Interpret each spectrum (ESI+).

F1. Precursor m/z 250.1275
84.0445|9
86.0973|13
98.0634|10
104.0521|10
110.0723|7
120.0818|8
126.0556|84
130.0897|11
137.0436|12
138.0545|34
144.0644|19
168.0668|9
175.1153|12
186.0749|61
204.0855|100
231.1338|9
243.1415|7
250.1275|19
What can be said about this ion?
The ion is C10H20NO6+. A better scan would help confirm this. Eluted at 92 s.

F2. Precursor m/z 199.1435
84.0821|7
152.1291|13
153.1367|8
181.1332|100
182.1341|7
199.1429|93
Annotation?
Candidate ion formulas, none certain: C10H19N2O2+ (44% of fragment height). Precursor loses H2O to 181.1332. Eluted at 92 s.

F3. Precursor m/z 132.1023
86.0975|76 (C5H12N+ (CH2O2 lost))
87.1002|9
103.0573|4
110.0780|3
118.0369|3
120.0288|3
132.1013|100 (precursor)
Identity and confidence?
Likely formula C6H13NO2 ([M+H]+, ion C6H14NO2+). A better scan would help confirm this. (p = 0.83). Eluted at 92 s.
Chance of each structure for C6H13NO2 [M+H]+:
Leucine, CC(C)CC(N)C(=O)O, p=47%
none of these, p=53%

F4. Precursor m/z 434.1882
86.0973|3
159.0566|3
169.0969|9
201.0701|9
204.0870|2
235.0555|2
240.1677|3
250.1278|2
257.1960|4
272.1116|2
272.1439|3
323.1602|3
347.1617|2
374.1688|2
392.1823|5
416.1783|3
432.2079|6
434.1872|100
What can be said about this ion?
Precursor loses H2O to 416.1783, C2H4O2 to 374.1688. Small ions: 86.0973 C5H12N+. Eluted at 93 s.

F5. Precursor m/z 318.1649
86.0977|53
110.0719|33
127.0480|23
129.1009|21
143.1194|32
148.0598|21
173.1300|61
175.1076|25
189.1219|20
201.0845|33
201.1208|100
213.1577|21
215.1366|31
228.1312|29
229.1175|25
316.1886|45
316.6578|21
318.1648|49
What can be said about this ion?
The ion is C13H24N3O6+. A better scan would help confirm this. Eluted at 94 s.

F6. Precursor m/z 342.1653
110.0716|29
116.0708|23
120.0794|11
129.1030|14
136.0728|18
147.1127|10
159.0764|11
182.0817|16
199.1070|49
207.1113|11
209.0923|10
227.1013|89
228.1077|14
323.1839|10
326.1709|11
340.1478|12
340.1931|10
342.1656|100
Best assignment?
Likely formula C15H23N3O6 ([M+H]+, ion C15H24N3O6+). Eluted at 96 s.

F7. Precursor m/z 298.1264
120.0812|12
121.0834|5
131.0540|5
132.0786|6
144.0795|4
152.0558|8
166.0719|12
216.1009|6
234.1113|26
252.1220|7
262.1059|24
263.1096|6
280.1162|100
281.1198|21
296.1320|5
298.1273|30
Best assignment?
The ion is C14H20NO6+. A better scan would help confirm this. Eluted at 96 s.

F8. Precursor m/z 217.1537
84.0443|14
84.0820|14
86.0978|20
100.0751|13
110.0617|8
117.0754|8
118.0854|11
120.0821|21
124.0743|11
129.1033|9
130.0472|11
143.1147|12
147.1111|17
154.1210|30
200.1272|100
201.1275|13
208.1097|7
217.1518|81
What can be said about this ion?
Precursor loses NH3 to 200.1272. Small ions: 84.0443 C4H6NO+. Eluted at 97 s.

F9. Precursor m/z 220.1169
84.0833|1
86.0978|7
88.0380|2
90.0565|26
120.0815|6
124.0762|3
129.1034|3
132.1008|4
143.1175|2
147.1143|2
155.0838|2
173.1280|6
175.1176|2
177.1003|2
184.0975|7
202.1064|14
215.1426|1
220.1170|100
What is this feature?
Likely formula C9H17NO5 ([M+H]+, ion C9H18NO5+). Eluted at 97 s.

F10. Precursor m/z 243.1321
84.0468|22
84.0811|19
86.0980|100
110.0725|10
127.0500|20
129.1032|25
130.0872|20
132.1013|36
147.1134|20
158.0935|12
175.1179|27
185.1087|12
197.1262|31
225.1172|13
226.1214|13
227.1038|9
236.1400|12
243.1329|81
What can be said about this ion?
Tentative composition C11H19N2O4+. A better scan would help confirm this. Eluted at 98 s.

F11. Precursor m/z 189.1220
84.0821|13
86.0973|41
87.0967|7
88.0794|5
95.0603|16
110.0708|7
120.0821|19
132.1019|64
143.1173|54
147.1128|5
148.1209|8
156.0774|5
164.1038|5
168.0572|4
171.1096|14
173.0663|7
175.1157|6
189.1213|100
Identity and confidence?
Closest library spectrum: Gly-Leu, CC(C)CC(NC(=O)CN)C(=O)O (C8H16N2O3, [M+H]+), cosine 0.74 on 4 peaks; too weak to name it. Candidate ion formulas, none certain: C8H17N2O3+ (49% of fragment height). The first would be C8H16N2O3 as [M+H]+. If C8H17N2O3+: fragments: 147.1128 C6H15N2O2+, 143.1173 C7H15N2O+, 132.1019 C6H14NO2+, 95.0603 C5H7N2+, 86.0973 C5H12N+. Precursor loses CH2O2 to 143.1173. Eluted at 98 s.

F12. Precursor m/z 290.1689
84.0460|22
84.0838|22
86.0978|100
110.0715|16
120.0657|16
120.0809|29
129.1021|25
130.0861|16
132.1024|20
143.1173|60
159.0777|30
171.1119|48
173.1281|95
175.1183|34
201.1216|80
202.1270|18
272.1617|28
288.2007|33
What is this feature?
The ion is C12H24N3O5+. A better scan would help confirm this. Eluted at 98 s.

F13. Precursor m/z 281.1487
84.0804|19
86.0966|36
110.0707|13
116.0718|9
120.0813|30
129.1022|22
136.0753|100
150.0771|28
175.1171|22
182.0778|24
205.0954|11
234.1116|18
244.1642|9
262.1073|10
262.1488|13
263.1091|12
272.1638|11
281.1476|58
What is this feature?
Candidate ion formulas, none certain: C14H21N2O4+ (46% of fragment height). The first would be C14H20N2O4 as [M+H]+. If C14H21N2O4+: peaks explained: 150.0771 C5H12NO4+, 136.0753 C8H10NO+, 129.1022 C6H13N2O+, 120.0813 C8H10N+, 86.0966 C5H12N+, 84.0804 C5H10N+. Eluted at 98 s.

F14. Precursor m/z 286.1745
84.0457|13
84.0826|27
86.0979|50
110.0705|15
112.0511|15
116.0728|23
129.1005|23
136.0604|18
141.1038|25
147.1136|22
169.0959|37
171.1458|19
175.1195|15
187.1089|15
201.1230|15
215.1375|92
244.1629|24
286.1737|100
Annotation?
No annotation. Eluted at 99 s.

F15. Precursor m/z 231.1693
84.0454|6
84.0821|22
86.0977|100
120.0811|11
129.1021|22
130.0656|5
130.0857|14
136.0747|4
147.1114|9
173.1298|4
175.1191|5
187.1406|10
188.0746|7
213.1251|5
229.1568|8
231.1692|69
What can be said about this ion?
No confident match or formula. Eluted at 100 s.

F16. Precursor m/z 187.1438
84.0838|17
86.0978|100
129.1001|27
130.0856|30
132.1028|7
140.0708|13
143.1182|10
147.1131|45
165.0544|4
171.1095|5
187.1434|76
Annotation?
The ion is C9H19N2O2+. A better scan would help confirm this. Eluted at 100 s.

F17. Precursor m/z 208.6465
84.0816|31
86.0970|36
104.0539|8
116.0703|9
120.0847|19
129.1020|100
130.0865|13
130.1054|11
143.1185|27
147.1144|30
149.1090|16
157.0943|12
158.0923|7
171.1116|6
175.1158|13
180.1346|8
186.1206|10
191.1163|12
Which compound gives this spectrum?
No annotation. Eluted at 101 s.

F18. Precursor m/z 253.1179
84.0461|5
84.0817|14 (C5H10N+)
86.0978|33
110.0723|5
120.0814|48 (C8H10N+)
121.0839|5
129.1024|16 (C6H13N2O+)
166.0860|67 (C9H12NO2+ (C3H5NO2 lost))
167.0902|7
175.1177|7
195.1152|6
207.1095|17
235.1117|5
238.1188|5
243.1467|4
244.1281|7
244.1586|7
253.1183|100 (precursor)
What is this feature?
Likely formula C12H16N2O4 ([M+H]+, ion C12H17N2O4+). A better scan would help confirm this. (p = 0.91). Eluted at 102 s.
Chance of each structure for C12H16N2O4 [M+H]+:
Ser-phe, NC(CO)C(=O)NC(Cc1ccccc1)C(=O)O, p=19%
none of these, p=81%

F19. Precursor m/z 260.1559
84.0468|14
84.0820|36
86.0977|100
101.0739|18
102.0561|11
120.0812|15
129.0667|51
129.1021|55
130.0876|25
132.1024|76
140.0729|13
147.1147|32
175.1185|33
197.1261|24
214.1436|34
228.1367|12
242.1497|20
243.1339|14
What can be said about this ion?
Unknown. Eluted at 103 s.

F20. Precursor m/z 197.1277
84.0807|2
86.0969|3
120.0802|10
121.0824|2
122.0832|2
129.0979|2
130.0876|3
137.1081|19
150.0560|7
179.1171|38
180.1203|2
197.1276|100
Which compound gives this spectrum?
The ion is C10H17N2O2+. A better scan would help confirm this. Eluted at 105 s.

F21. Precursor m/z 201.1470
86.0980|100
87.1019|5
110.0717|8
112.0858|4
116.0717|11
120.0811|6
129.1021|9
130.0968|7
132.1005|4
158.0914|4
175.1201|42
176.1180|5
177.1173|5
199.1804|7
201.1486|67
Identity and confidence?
Not annotated. Eluted at 105 s.

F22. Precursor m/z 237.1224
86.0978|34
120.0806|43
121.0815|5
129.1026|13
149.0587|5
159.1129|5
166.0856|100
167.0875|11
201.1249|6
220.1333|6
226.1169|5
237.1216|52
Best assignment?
Small ions: 129.1026 C6H13N2O+, 120.0806 C8H10N+. Eluted at 107 s.

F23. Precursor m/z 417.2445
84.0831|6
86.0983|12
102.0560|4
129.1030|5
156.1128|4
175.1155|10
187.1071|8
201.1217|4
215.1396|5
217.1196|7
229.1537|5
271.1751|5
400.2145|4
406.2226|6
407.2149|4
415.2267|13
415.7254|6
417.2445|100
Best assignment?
Tentative composition C17H33N6O6+. Eluted at 109 s.

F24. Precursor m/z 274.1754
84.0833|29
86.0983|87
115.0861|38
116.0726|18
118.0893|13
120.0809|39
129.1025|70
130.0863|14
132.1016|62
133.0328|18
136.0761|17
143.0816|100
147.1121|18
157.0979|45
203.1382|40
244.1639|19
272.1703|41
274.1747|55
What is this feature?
Small ions: 143.0816 C6H11N2O2+, 129.1025 C6H13N2O+, 115.0861 C5H11N2O+. Eluted at 109 s.

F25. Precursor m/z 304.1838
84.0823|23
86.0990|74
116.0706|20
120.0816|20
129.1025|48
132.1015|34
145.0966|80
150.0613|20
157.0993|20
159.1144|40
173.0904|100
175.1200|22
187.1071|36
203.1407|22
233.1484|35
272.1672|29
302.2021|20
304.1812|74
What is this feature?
Small ions: 120.0816 C8H10N+. Eluted at 110 s.

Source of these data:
Species: Mus musculus
MS platform: maXis
Study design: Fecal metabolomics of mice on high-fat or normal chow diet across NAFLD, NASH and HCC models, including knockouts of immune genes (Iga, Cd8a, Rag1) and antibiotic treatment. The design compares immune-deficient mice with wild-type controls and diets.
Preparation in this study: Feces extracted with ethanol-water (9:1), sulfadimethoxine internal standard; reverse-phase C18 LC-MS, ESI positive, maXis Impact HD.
Sample: method: reverse phase C18, ESI positive, maXis Impact HD; health: NASH driven HCC, TGFbrko; material: feces; strain: FVB; time: 5 months; antibiotics: none; extract: ethanol-water (9:1); treatment: high-fat diet
Project: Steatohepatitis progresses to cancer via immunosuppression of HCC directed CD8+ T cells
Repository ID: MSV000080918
